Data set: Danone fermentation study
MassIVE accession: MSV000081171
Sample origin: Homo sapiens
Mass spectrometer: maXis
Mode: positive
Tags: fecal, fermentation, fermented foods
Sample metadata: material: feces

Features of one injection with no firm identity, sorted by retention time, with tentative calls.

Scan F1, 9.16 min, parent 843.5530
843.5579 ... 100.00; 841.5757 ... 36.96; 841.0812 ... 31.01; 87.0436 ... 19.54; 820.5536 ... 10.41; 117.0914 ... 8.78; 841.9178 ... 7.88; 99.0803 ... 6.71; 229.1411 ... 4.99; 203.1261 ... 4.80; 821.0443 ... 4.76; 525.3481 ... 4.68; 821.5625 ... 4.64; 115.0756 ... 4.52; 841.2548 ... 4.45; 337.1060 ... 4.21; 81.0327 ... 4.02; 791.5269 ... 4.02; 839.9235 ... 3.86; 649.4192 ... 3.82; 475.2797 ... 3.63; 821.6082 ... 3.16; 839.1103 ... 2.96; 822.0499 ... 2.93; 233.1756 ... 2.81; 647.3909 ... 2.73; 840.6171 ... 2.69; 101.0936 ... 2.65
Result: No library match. Formula: undetermined. Small ions: 115.0756 C6H11O2+, 99.0803 C6H11O+, 87.0436 C4H7O2+.

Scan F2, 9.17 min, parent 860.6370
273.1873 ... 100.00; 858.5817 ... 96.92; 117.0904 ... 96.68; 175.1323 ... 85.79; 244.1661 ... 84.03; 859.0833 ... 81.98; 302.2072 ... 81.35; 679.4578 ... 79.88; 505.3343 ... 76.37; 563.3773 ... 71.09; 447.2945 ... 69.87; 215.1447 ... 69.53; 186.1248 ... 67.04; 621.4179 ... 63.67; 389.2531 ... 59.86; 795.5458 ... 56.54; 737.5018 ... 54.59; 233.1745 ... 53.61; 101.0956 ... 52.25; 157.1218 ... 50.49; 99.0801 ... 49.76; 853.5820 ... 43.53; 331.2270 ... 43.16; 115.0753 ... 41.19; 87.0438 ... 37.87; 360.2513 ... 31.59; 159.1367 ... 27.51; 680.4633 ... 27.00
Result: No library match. Formula: undetermined. Small ions: 157.1218 C9H17O2+, 117.0904 C6H13O2+, 115.0753 C6H11O2+, 101.0956 C6H13O+, 99.0801 C6H11O+, 87.0438 C4H7O2+.

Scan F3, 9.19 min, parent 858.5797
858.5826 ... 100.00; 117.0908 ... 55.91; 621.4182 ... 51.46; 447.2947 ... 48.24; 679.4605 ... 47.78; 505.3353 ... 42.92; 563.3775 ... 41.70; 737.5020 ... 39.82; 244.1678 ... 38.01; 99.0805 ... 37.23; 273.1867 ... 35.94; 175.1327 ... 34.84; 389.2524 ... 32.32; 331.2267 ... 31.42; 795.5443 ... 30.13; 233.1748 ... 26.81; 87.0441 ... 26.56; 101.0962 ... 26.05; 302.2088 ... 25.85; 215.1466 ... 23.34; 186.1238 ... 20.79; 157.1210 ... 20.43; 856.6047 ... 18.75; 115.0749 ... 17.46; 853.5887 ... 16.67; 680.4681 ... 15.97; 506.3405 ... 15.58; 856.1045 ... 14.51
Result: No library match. Formula: undetermined. Small ions: 117.0908 C6H13O2+, 115.0749 C6H11O2+, 101.0962 C6H13O+, 99.0805 C6H11O+, 87.0441 C4H7O2+.

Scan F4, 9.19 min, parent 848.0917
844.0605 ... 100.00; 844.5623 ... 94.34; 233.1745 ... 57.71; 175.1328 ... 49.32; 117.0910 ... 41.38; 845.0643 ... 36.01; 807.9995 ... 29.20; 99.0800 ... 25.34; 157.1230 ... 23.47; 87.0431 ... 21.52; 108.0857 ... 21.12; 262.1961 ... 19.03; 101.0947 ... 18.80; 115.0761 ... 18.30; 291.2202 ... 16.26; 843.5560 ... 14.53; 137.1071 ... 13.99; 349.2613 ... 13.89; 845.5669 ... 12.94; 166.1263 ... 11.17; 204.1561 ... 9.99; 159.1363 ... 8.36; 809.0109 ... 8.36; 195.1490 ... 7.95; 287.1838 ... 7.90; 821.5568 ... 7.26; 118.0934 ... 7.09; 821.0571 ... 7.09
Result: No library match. Formula: undetermined. Small ions: 137.1071 C8H13N2+, 117.0910 C6H13O2+, 99.0800 C6H11O+.

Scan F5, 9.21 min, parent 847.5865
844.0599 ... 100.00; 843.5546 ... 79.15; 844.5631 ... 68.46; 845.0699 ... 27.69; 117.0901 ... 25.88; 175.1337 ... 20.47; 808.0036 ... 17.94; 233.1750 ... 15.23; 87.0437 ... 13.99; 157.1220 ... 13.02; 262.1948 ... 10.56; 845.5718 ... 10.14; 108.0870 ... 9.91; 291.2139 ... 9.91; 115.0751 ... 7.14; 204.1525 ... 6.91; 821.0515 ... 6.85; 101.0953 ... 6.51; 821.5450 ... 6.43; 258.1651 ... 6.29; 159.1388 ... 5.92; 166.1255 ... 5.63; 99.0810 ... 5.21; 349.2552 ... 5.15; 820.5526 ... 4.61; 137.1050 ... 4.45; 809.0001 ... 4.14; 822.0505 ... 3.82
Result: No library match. Formula: undetermined. Small ions: 157.1220 C9H17O2+, 115.0751 C6H11O2+, 87.0437 C4H7O2+.

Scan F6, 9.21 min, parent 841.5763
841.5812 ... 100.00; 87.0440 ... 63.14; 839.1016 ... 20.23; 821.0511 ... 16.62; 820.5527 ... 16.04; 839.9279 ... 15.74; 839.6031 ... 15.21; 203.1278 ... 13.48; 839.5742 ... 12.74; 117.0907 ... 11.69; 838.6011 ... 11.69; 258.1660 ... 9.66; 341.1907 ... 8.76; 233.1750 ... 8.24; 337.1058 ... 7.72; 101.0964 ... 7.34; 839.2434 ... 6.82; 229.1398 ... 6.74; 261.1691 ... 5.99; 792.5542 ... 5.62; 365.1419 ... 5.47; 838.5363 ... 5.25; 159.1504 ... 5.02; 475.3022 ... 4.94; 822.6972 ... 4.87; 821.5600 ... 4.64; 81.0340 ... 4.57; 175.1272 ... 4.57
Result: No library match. Formula: undetermined. Small ions: 117.0907 C6H13O2+, 101.0964 C6H13O+, 87.0440 C4H7O2+.

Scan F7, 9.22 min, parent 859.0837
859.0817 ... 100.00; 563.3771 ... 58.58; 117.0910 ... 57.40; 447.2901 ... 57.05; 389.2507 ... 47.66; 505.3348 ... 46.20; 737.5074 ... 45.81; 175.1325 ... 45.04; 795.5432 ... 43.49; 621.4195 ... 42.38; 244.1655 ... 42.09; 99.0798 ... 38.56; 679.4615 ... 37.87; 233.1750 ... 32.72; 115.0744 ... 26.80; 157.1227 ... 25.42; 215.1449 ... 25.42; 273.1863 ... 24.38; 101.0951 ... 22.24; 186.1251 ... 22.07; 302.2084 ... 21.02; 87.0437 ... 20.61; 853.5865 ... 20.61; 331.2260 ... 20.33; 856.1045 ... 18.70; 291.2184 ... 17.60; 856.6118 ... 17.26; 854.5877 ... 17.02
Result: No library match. Formula: undetermined. Small ions: 117.0910 C6H13O2+, 99.0798 C6H11O+, 87.0437 C4H7O2+.

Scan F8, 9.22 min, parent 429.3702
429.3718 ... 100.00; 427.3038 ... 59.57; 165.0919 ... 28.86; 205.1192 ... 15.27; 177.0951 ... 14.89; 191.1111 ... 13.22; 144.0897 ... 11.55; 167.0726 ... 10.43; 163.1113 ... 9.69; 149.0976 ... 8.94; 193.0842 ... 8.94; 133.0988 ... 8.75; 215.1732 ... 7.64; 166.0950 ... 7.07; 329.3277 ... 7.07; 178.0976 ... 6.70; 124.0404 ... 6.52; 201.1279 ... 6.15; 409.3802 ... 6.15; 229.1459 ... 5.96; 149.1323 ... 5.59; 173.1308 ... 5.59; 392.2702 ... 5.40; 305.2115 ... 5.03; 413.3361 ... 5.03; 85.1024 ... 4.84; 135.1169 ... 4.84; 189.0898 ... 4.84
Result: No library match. Formula: undetermined. Small ions: 163.1113 C11H15O+, 149.1323 C11H17+, 135.1169 C10H15+.

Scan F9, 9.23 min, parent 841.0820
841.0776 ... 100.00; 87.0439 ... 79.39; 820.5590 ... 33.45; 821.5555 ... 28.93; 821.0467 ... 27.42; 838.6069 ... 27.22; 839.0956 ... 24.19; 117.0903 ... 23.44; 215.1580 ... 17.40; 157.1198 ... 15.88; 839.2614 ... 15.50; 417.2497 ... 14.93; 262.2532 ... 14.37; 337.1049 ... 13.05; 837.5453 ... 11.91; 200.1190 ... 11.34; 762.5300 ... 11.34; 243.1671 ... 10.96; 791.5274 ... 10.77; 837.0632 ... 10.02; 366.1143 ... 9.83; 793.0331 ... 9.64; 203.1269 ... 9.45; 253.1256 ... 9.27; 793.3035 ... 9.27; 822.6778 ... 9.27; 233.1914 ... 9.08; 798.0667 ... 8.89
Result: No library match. Formula: undetermined. Small ions: 117.0903 C6H13O2+, 87.0439 C4H7O2+.

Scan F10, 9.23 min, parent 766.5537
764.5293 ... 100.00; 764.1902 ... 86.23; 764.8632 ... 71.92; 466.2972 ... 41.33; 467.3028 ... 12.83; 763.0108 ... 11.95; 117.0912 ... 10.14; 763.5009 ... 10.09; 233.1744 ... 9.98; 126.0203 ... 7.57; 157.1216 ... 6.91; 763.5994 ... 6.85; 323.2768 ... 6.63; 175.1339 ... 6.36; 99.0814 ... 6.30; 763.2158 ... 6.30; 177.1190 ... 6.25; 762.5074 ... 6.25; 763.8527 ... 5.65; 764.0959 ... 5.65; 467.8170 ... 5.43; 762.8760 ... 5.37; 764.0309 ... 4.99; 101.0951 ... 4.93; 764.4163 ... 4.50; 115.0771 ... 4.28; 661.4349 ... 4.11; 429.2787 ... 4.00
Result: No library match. Formula: undetermined. Small ions: 157.1216 C9H17O2+, 117.0912 C6H13O2+.

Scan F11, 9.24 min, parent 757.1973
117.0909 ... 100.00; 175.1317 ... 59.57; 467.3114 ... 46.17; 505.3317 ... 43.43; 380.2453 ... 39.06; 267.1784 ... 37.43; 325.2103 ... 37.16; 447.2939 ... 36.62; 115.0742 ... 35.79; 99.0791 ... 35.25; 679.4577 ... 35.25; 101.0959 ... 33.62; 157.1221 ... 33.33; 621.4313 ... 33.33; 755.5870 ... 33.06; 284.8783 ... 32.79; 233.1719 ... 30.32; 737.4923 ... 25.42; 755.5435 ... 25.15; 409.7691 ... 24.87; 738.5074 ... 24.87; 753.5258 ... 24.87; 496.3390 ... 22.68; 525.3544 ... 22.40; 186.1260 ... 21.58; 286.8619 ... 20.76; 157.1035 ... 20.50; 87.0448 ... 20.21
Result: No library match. Formula: undetermined. Small ions: 157.1221 C9H17O2+, 117.0909 C6H13O2+, 101.0959 C6H13O+.

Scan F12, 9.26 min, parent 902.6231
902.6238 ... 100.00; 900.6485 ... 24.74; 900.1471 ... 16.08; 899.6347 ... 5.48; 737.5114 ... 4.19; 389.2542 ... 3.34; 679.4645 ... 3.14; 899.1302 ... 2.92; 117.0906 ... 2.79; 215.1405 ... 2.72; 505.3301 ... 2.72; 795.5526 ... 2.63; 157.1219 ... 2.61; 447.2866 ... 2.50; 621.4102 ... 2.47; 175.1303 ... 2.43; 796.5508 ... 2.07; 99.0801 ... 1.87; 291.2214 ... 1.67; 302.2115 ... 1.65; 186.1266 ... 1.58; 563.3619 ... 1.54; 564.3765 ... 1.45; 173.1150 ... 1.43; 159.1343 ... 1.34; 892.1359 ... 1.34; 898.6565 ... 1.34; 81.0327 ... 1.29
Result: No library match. Formula: undetermined. Small ions: 157.1219 C9H17O2+, 117.0906 C6H13O2+, 99.0801 C6H11O+.

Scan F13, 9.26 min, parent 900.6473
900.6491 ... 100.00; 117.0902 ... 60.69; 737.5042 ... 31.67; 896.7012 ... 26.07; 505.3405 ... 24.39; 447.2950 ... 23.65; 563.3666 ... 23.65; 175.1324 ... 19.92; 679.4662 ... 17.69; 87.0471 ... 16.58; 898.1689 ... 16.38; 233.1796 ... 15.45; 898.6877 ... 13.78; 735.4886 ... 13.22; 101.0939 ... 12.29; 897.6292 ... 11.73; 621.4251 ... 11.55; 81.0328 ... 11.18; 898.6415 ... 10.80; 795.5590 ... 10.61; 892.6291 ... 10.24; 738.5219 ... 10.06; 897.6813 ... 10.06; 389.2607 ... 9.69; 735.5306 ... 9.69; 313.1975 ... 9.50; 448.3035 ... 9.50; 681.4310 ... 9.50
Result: Tentative composition C53H91NO8P+.

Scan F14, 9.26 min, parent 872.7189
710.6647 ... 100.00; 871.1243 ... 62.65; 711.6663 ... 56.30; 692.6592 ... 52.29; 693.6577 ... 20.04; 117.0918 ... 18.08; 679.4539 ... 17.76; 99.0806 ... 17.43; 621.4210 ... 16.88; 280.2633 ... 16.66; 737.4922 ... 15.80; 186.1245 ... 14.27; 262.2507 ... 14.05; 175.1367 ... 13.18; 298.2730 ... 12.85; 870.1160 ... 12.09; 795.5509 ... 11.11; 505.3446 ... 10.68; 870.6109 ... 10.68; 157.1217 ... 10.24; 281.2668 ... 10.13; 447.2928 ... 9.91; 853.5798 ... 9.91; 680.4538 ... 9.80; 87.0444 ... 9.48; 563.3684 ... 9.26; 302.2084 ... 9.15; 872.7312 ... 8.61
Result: Tentative composition C50H98NO10+. A better scan would help confirm this.

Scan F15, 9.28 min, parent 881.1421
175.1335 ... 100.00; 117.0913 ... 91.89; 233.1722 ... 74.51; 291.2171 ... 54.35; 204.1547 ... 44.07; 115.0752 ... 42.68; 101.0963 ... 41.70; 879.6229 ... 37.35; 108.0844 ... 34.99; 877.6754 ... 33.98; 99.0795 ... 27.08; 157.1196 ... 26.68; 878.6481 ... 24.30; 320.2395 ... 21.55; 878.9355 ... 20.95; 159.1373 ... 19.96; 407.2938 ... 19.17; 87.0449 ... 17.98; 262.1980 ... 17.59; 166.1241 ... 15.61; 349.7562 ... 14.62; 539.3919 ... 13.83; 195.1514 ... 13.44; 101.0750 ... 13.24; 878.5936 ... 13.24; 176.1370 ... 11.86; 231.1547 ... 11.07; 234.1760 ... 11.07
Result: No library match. Formula: undetermined. Small ions: 159.1373 C9H19O2+, 117.0913 C6H13O2+, 115.0752 C6H11O2+, 101.0963 C6H13O+.

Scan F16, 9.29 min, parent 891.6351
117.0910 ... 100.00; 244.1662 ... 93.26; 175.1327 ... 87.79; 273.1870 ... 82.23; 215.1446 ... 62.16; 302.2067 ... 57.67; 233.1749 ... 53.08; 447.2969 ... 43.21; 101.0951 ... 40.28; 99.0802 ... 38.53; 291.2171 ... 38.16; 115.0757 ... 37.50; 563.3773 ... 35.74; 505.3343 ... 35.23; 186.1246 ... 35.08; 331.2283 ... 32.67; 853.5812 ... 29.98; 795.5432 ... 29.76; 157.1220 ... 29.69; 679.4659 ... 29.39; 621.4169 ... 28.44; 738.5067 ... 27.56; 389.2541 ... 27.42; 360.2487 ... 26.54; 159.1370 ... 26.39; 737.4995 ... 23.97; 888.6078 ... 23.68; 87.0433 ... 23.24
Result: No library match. Formula: undetermined. Small ions: 157.1220 C9H17O2+, 117.0910 C6H13O2+, 115.0757 C6H11O2+, 99.0802 C6H11O+.

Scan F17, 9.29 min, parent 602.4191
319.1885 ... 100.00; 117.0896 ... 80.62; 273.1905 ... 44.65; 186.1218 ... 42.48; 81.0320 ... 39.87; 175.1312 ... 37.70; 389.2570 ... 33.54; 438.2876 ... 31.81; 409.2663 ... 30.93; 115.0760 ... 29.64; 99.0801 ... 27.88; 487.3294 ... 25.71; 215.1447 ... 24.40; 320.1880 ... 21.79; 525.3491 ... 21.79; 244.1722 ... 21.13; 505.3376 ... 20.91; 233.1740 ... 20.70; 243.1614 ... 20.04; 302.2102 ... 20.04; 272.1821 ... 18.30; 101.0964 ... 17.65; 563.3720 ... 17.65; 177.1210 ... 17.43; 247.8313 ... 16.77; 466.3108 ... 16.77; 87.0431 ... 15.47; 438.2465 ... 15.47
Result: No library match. Formula: undetermined. Small ions: 101.0964 C6H13O+, 99.0801 C6H11O+.

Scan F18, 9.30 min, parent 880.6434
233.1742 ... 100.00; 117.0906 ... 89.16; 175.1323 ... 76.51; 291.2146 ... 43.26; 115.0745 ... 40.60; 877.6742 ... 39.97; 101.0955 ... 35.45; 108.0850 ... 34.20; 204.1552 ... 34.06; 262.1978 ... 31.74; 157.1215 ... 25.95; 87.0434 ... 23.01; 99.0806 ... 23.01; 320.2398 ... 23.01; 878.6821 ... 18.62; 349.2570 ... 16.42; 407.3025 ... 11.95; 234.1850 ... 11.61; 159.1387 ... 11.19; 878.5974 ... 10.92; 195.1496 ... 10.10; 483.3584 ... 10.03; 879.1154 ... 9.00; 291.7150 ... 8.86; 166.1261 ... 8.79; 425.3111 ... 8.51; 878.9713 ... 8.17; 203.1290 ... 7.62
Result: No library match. Formula: undetermined. Small ions: 117.0906 C6H13O2+, 101.0955 C6H13O+, 99.0806 C6H11O+.

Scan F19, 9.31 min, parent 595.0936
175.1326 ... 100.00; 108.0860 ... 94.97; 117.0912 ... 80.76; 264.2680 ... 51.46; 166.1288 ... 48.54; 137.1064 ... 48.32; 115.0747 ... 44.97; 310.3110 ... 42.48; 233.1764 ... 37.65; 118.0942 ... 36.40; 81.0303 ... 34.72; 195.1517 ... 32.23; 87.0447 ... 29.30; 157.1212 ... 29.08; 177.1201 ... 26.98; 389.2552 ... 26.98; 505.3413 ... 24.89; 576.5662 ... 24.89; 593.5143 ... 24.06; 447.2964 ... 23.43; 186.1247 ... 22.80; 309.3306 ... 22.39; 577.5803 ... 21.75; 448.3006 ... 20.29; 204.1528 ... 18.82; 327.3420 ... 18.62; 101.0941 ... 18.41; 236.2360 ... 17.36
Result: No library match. Formula: undetermined. Small ions: 117.0912 C6H13O2+, 115.0747 C6H11O2+.
